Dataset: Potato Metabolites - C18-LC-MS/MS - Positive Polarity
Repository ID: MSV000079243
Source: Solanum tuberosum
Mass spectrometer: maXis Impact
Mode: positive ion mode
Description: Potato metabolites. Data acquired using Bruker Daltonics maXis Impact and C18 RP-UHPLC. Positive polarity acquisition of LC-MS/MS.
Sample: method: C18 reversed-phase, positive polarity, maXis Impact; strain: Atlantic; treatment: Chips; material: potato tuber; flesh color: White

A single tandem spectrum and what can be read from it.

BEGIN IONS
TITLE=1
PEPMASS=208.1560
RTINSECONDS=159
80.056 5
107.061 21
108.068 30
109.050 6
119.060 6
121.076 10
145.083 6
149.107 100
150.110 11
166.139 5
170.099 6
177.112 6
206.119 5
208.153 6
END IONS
Likely formula C10H17N5 ([M+H]+, ion C10H18N5+). A better scan would help confirm this. (p = 0.84).
Assigned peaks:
107.061 = C6H7N2+ (loss of C4H11N3)
108.068 = C6H8N2+•
109.050 = C4H5N4+ (loss of C6H13N)
119.060 = C7H7N2+ (loss of C3H11N3)
121.076 = C7H9N2+ (loss of C3H9N3)
149.107 = C9H13N2+ (loss of CH5N3)
208.153 = C10H18N5+ (precursor)
